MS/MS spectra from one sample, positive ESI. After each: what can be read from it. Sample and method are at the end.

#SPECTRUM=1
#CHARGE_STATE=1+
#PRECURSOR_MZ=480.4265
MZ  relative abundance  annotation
57.070  0.24  C4H9+
59.050  0.08  C3H7O+
71.086  0.30  C5H11+
85.101  0.15  C6H13+
89.060  1.00
91.890  0.08
111.117  0.07  C8H15+
133.086  0.45
177.112  0.08
239.148  0.10  C10H23O6+
Interpretation: C26H58NO6+; most likely C26H54O6 as [M+NH4]+. No structure assigned. Class: Organooxygen compounds. (p = 0.89). It comes off at 436 s.
Ranked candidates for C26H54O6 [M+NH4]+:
- 46% 2-[2-[2-[2-(2-hexadecoxyethoxy)ethoxy]ethoxy]ethoxy]ethanol, CCCCCCCCCCCCCCCCOCCOCCOCCOCCOCCO
- 54% not listed

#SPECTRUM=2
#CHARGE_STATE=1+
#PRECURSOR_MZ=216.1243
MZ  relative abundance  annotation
95.060  0.26  C5H7N2+
107.060  0.32  C6H7N2+
134.071  1.00  C7H8N3+
135.067  0.37  C6H7N4+
173.082  0.38  C9H9N4+
174.090  0.88  C9H10N4+•
175.098  0.91  C9H11N4+
176.093  0.48  C8H10N5+
200.106  0.27  C11H12N4+•
216.124  0.89  C11H14N5+ precursor
Interpretation: Ion formula C11H14N5+; adduct and structure open. A better scan would help confirm this. (p = 0.94). It comes off at 469 s.

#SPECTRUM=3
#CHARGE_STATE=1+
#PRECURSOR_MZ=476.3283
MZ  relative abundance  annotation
57.070  0.08  C4H9+
235.052  0.23  C12H12O3P+
291.114  0.46  C16H20O3P+
292.118  0.07
347.177  1.00  C20H28O3P+
348.181  0.24
403.239  0.57  C24H36O3P+
404.243  0.17
459.302  0.26  C28H44O3P+
460.305  0.06
Interpretation: [M+NH4]+ of C28H43O3P; best candidate, uncertain: bis(2,4-ditert-butylphenyl) hydrogen phosphite, CC(C)(C)c1ccc(OP(O)Oc2ccc(C(C)(C)C)cc2C(C)(C)C)c(C(C)(C)C)c1. Class: Benzene and substituted derivatives. (p = 0.58). It comes off at 453 s.
Ranked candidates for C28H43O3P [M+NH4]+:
- 58% bis(2,4-ditert-butylphenyl) hydrogen phosphite, CC(C)(C)c1ccc(OP(O)Oc2ccc(C(C)(C)C)cc2C(C)(C)C)c(C(C)(C)C)c1
- 42% not listed

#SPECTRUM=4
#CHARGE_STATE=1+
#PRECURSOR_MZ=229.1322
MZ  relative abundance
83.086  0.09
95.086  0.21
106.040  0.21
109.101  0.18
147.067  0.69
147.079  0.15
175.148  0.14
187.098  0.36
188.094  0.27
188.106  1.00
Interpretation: Low-mass fragments fit 109.101 C8H13+, 95.086 C7H11+, 83.086 C6H11+. Formula: undetermined. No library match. It comes off at 473 s.

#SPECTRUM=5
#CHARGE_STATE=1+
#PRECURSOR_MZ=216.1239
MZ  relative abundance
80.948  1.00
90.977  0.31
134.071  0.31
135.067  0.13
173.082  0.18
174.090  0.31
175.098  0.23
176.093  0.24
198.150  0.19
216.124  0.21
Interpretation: Tentative composition C11H14N5+. The call may need more than this one scan. It comes off at 442 s.

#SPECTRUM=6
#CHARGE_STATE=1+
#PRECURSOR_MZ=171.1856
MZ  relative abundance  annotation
72.081  0.08  C4H10N+
85.076  0.06  C4H9N2+
100.112  1.00  C6H14N+
101.115  0.06
113.107  0.19  C6H13N2+
126.103  0.09
128.144  0.12  C8H18N+
132.056  0.07
154.134  0.11
171.185  0.06  C10H23N2+ precursor
Interpretation: C10H23N2+; most likely C10H22N2 as [M+H]+. No structure assigned. (p = 0.77). It comes off at 437 s.

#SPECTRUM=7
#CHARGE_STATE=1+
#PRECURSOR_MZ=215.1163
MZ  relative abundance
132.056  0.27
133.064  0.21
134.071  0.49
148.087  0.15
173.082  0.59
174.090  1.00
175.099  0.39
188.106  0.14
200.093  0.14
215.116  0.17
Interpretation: Losses from the precursor: HCN to 188.106. Low-mass fragments fit 173.082 C9H9N4+, 148.087 C8H10N3+. Formula: undetermined. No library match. It comes off at 458 s.

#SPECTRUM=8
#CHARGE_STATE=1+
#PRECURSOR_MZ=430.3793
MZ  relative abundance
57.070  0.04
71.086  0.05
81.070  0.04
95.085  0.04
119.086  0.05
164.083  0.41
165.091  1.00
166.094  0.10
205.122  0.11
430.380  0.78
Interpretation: Formula: undetermined. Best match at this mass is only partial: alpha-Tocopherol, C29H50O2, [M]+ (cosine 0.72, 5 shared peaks). It comes off at 464 s.

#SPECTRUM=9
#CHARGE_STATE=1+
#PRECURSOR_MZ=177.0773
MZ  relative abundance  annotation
68.050  0.11  C4H6N+
82.053  0.18
94.053  0.22  C5H6N2+•
95.060  0.31  C5H7N2+
134.071  0.51  C7H8N3+
135.079  1.00  C7H9N3+•
136.083  0.14
136.087  0.32
137.082  0.30
161.082  0.18
Interpretation: Tentative composition C8H9N4O+. (p = 0.85). It comes off at 482 s.

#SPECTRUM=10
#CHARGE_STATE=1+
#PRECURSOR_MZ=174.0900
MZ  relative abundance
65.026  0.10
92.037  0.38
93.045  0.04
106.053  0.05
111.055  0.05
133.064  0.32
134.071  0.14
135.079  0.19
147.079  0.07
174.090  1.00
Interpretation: Losses from the precursor: HCN to 147.079. Low-mass fragments fit 134.071 C7H8N3+. Formula: undetermined. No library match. It comes off at 470 s.

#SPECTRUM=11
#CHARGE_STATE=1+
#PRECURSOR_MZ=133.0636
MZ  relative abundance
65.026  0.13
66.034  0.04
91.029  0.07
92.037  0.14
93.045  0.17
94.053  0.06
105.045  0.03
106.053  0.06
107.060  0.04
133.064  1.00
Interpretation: Losses from the precursor: HCN to 106.053. Low-mass fragments fit 105.045 C6H5N2+, 93.045 C5H5N2+, 91.029 C5H3N2+, 66.034 C4H4N+. Formula: undetermined. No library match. It comes off at 467 s.

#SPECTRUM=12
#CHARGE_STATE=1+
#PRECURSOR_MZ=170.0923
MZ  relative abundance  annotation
59.061  0.43  C2H7N2+
72.081  0.19  C4H10N+
83.060  0.28  C4H7N2+
85.076  0.18  C4H9N2+
98.071  0.16  C4H8N3+
100.112  1.00
111.092  0.76  C6H11N2+
113.107  0.30
124.087  0.45  C6H10N3+
154.134  0.17
Interpretation: C7H12N3O2+; most likely C7H11N3O2 as [M+H]+. No structure assigned. (p = 0.79). It comes off at 455 s.
Ranked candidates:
- 6% 1-Methyl-L-histidine, Cn1cnc(CC(N)C(=O)O)c1 as [M+H]+
- 6% 3-methylhistidine, C[n+]1c[nH]cc1CC(N)C(=O)O as [M+H]+
- 4% 2-(1H-imidazol-5-ylmethylamino)propanoic acid, CC(NCc1cnc[nH]1)C(=O)O as [M+H]+
- 84% not listed

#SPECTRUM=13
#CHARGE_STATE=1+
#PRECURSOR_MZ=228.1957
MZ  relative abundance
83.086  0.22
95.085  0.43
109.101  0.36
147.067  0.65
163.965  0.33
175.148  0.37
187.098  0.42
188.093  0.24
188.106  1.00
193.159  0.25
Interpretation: Tentative composition C13H26NO2+. Much of the strong signal is not assigned to this ion. It comes off at 460 s.

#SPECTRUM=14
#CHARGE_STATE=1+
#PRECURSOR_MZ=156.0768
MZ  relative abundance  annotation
69.045  0.34  C3H5N2+
70.065  0.20  C4H8N+
72.081  0.16  C4H10N+
87.055  0.21  C3H7N2O+
97.076  0.23  C5H9N2+
98.096  0.21
110.071  1.00  C5H8N3+
111.092  0.18
114.103  0.37
138.103  0.18
Interpretation: [M+H]+ of C6H9N3O2; best candidate, uncertain: histidine, NC(Cc1c[nH]cn1)C(=O)O. (p = 0.63). It comes off at 456 s.
Ranked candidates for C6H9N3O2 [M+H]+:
- 63% histidine, NC(Cc1c[nH]cn1)C(=O)O
- 37% not listed

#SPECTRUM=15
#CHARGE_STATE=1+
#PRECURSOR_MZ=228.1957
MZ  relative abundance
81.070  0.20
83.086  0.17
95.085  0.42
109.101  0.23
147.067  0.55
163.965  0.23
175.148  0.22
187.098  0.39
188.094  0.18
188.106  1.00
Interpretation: Tentative composition C13H26NO2+. Much of the strong signal is not assigned to this ion. It comes off at 482 s.

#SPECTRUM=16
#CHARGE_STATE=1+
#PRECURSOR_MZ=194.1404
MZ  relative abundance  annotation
89.060  0.29
109.076  0.32  C6H9N2+
110.071  0.32  C5H8N3+
111.092  0.51  C6H11N2+
112.087  0.49  C5H10N3+
135.117  1.00
136.087  0.50  C7H10N3+
153.113  0.29  C7H13N4+
177.114  0.48
194.140  0.48  C9H16N5+ precursor
Interpretation: Tentative composition C9H16N5+. A better scan would help confirm this. (p = 0.81). It comes off at 462 s.

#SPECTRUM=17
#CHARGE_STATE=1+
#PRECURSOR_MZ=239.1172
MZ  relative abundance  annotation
69.070  0.08  C5H9+
89.060  0.12
90.977  0.22
100.112  0.22
123.080  0.12  C8H11O+
146.060  0.37  C9H8NO+
147.068  0.26  C9H9NO+•
198.222  0.08
211.123  0.09  C14H15N2+
239.118  1.00  C15H15N2O+ precursor
Interpretation: Tentative composition C15H15N2O+. A better scan would help confirm this. (p = 0.64). It comes off at 440 s.
Ranked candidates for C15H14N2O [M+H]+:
- 10% Semaxanib, Cc1cc(C)c(C=C2C(O)=Nc3ccccc32)[nH]1
- 90% not listed

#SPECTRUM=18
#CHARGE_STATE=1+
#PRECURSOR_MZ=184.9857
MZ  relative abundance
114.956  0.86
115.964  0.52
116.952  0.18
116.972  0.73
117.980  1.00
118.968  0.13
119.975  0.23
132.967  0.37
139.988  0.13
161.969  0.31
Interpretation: Likely inorganic or metal-containing ion. A better scan would help confirm this. (p = 0.78). It comes off at 439 s.

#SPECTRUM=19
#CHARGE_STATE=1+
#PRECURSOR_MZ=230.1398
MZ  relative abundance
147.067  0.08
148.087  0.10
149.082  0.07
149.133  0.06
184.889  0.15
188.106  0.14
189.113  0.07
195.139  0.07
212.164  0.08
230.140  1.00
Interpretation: Tentative composition C12H16N5+. A better scan would help confirm this. It comes off at 439 s.

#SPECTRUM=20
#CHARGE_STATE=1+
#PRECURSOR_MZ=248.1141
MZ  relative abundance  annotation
124.087  0.26  C6H10N3+
137.082  0.55  C6H9N4+
161.082  1.00  C8H9N4+
162.086  0.07
165.077  0.09  C7H9N4O+
179.093  0.71  C8H11N4O+
180.096  0.07
202.109  0.11  C10H12N5+
207.088  0.11  C9H11N4O2+
220.119  0.28  C10H14N5O+
Interpretation: Tentative composition C11H14N5O2+. (p = 0.61). It comes off at 483 s.

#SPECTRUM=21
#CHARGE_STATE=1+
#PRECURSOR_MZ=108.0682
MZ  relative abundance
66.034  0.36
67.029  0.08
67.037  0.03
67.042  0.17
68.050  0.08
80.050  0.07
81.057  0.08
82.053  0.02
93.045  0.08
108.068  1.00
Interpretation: Losses from the precursor: HCN to 81.057. Low-mass fragments fit 93.045 C5H5N2+, 80.050 C5H6N+, 68.050 C4H6N+, 67.029 C3H3N2+, 66.034 C4H4N+. Formula: undetermined. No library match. It comes off at 476 s.

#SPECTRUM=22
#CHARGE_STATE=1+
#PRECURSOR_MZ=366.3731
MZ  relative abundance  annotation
83.086  0.06  C6H11+
88.076  0.08  C4H10NO+
91.888  0.07
199.966  0.08
235.041  0.05
264.810  0.05
284.295  0.94  C18H38NO+
285.299  0.20
346.855  0.05
366.373  1.00  C24H48NO+ precursor
Interpretation: C24H48NO+; most likely C24H47NO as [M+H]+. No structure assigned. A better scan would help confirm this. (p = 0.91). It comes off at 472 s.
Ranked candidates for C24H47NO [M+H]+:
- 43% N-cyclohexyloctadecanamide, CCCCCCCCCCCCCCCCCC(=O)NC1CCCCC1
- 57% not listed

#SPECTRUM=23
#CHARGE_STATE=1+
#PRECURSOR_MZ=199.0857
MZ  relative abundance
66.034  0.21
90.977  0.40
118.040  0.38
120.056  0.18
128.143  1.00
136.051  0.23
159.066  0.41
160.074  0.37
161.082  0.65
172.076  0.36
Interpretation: Losses from the precursor: HCN to 172.076. Low-mass fragments fit 159.066 C8H7N4+, 66.034 C4H4N+. Formula: undetermined. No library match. It comes off at 440 s.

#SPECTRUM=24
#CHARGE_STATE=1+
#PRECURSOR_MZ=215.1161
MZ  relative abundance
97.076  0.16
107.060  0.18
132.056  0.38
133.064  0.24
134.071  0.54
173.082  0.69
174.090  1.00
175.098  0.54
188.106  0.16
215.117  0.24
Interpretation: Losses from the precursor: HCN to 188.106. Low-mass fragments fit 173.082 C9H9N4+, 107.060 C6H7N2+, 97.076 C5H9N2+. Formula: undetermined. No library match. It comes off at 481 s.

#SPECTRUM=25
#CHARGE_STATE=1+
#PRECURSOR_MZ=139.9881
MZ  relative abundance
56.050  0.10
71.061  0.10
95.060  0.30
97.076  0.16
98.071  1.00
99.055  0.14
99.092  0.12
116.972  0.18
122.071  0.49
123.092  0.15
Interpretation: Formula: undetermined. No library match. It comes off at 482 s.

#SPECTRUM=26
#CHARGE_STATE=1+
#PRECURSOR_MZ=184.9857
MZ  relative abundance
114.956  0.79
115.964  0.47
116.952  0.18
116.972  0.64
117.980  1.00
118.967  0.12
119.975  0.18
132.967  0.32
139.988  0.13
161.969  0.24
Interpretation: Likely inorganic or metal-containing ion. (p = 0.80). It comes off at 464 s.

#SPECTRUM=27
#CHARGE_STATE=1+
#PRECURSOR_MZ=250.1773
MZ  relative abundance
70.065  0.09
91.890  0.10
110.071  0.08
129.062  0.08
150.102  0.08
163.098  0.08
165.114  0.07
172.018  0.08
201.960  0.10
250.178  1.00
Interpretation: Ion formula C13H25NNaO2+; adduct and structure open. Another ion of the same compound would help confirm this. It comes off at 443 s.

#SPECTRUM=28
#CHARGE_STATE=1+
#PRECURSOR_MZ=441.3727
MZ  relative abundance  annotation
81.070  0.07  C6H9+
91.889  0.14
95.085  0.19  C7H11+
109.101  0.12  C8H13+
121.101  0.06  C9H13+
123.042  0.09
133.102  0.06  C10H13+
135.117  0.09  C10H15+
157.101  0.06  C12H13+
441.372  1.00  C30H49O2+ precursor
Interpretation: Tentative composition C30H49O2+. (p = 0.87). It comes off at 444 s.
Ranked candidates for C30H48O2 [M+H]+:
- 12% 11-oxo-beta-amyrin, CC1(C)CCC2(C)CCC3(C)C(=CC(=O)C4C5(C)CCC(O)C(C)(C)C5CCC43C)C2C1
- 4% 4,4-dimethyl-14a-formyl-5a-cholesta-8,24-dien-3b-ol, CC(C)=CCCC(C)C1CCC2(C=O)C3=C(CCC12C)C1(C)CCC(O)C(C)(C)C1CC3
- 3% 3beta-hydroxy-lanosta-8,24-dien-21-al, CC(C)=CCCC(C=O)C1CCC2(C)C3=C(CCC12C)C1(C)CCC(O)C(C)(C)C1CC3
- 81% not listed

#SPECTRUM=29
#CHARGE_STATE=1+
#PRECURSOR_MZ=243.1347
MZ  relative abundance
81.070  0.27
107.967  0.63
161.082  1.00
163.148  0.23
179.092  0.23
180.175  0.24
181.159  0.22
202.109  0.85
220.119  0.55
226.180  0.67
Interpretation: Tentative composition C12H15N6+. Another ion of the same compound would help confirm this. It comes off at 454 s.

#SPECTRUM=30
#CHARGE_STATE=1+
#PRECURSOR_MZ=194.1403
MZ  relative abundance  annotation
89.060  0.31
111.092  0.27  C6H11N2+
112.087  0.21  C5H10N3+
124.087  0.23  C6H10N3+
135.044  0.22
135.117  1.00
136.087  0.29  C7H10N3+
151.098  0.23  C7H11N4+
153.113  0.33  C7H13N4+
194.140  0.41  C9H16N5+ precursor
Interpretation: Ion formula C9H16N5+; adduct and structure open. A better scan would help confirm this. (p = 0.93). It comes off at 436 s.

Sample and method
Sample origin: Homo sapiens
Acquired on: Q Exactive
This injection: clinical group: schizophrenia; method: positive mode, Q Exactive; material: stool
Dataset: Schizophrenia and aging study
Keywords: Metabolomics, Stool, LC/MS
